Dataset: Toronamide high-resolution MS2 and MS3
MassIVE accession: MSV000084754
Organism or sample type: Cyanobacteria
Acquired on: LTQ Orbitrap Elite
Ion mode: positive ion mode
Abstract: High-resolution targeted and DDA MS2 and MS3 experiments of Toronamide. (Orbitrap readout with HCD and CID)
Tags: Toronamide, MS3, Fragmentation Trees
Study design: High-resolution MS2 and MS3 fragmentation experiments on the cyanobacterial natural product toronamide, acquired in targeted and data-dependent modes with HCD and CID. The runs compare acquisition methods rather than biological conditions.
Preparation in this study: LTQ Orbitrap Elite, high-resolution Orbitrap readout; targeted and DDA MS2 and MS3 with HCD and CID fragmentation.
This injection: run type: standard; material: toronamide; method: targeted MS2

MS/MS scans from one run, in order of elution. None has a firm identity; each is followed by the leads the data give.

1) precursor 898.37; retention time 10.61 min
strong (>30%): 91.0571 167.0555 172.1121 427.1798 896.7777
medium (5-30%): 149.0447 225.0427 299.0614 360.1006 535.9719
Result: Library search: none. No formula scored well. Low-mass fragments fit 172.1121 C12H14N+, 149.0447 C5H9O5+.

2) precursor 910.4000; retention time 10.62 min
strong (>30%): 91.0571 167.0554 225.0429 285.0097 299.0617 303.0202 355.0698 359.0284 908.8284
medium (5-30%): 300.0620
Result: Likely siloxane background ion. Confidence 0.95.

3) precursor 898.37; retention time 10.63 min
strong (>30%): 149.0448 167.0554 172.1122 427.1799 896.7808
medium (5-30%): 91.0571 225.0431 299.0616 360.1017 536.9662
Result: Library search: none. No formula scored well. Low-mass fragments fit 172.1122 C12H14N+, 149.0448 C5H9O5+.

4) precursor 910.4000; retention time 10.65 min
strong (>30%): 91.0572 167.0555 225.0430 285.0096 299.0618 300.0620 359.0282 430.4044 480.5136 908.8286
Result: Likely siloxane background ion. Confidence 0.95.

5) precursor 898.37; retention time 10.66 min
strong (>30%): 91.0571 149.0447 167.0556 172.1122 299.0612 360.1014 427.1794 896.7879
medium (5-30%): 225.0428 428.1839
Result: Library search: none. No formula scored well. Low-mass fragments fit 172.1122 C12H14N+, 149.0447 C5H9O5+.

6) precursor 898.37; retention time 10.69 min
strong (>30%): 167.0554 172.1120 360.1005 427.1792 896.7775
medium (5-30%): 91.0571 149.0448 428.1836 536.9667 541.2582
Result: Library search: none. No formula scored well. Low-mass fragments fit 172.1120 C12H14N+, 149.0448 C5H9O5+.

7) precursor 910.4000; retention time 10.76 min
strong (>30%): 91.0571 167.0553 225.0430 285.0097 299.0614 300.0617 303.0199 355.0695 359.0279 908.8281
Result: Likely siloxane background ion. Confidence 0.95.

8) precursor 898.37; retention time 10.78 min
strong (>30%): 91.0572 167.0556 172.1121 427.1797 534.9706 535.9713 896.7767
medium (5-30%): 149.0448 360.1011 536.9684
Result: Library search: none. No formula scored well. Low-mass fragments fit 172.1121 C12H14N+, 149.0448 C5H9O5+.

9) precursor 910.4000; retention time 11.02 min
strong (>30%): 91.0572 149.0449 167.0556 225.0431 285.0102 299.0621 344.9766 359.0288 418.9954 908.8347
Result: Likely siloxane background ion. Confidence 0.95.

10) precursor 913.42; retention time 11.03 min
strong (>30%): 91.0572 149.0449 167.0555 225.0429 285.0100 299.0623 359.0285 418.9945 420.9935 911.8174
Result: Likely siloxane background ion. This scan alone may not settle the call. Confidence 0.93.

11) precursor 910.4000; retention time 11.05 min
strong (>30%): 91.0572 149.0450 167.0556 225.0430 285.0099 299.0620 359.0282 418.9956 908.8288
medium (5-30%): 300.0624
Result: Likely siloxane background ion. Confidence 0.95.

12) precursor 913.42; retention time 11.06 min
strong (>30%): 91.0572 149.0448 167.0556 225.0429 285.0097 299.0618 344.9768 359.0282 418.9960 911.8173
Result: Likely siloxane background ion. This scan alone may not settle the call. Confidence 0.93.

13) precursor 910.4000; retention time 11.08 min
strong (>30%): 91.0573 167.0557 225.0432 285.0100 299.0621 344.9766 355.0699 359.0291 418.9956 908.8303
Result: Likely siloxane background ion. Confidence 0.95.

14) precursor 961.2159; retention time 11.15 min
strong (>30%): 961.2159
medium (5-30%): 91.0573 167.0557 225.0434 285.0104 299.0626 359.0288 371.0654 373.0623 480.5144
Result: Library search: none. No formula scored well. Low-mass fragments fit 167.0557 C6H7N4O2+.

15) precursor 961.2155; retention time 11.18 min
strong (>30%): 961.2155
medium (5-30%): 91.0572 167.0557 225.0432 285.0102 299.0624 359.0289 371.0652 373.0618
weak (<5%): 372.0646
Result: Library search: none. No formula scored well. Low-mass fragments fit 167.0557 C6H7N4O2+.

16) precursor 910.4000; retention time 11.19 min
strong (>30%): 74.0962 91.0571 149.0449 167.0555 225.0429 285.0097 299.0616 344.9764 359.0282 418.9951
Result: Likely siloxane background ion. Confidence 0.95.

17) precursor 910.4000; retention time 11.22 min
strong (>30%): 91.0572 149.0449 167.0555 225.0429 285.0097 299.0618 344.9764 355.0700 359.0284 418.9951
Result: Likely siloxane background ion. Confidence 0.95.

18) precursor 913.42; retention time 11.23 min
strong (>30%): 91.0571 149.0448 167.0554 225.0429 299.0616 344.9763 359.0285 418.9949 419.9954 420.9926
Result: Likely siloxane background ion. Confidence 0.95.

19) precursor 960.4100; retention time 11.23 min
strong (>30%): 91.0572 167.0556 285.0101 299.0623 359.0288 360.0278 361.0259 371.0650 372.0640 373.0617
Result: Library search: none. No formula scored well.

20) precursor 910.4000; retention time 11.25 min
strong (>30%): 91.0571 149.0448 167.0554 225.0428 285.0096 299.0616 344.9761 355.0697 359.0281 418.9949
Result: Likely siloxane background ion. Confidence 0.95.

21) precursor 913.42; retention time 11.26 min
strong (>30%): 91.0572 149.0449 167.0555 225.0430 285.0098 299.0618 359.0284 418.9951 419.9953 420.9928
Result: Likely siloxane background ion. Confidence 0.95.

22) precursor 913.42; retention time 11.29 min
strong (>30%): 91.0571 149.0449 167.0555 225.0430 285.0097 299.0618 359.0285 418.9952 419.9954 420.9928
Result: Likely siloxane background ion. Confidence 0.95.

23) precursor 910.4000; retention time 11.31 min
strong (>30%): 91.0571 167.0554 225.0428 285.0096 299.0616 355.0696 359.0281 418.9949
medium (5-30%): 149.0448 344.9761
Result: Likely siloxane background ion. Confidence 0.95.

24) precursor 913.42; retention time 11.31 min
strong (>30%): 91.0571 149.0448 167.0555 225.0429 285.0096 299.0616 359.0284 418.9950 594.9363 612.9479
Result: Likely siloxane background ion. This scan alone may not settle the call. Confidence 0.93.

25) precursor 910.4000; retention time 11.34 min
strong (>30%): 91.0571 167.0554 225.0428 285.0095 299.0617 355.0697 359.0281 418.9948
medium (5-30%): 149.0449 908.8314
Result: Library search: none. No formula scored well.

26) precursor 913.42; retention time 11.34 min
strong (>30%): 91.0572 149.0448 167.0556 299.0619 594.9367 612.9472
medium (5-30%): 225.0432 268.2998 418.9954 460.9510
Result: Likely siloxane background ion. This scan alone may not settle the call. Confidence 0.93.

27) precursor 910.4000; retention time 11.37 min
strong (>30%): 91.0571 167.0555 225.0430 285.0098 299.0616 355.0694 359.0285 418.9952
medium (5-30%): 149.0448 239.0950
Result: Likely siloxane background ion. Confidence 0.95.

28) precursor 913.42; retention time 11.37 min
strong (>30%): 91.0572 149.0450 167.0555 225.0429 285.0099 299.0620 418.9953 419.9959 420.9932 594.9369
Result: Likely siloxane background ion. This scan alone may not settle the call. Confidence 0.93.

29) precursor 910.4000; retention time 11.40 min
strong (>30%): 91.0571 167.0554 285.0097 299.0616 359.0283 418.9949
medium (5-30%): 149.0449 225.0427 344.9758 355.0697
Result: Likely siloxane background ion. Confidence 0.95.

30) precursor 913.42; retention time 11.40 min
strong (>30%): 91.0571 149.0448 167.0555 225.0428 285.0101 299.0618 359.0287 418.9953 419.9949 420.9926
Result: Likely siloxane background ion. Confidence 0.95.

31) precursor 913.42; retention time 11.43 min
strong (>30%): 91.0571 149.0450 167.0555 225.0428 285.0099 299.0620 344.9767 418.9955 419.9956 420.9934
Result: Likely siloxane background ion. Confidence 0.95.

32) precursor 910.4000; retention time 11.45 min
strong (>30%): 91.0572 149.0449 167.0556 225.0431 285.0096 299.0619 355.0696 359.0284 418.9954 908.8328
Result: Likely siloxane background ion. Confidence 0.95.

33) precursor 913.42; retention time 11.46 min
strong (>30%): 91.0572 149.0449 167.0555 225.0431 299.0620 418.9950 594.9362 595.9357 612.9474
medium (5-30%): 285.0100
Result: Likely siloxane background ion. This scan alone may not settle the call. Confidence 0.93.

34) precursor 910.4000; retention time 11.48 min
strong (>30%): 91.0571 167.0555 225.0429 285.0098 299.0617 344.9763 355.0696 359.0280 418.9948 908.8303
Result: Likely siloxane background ion. Confidence 0.95.
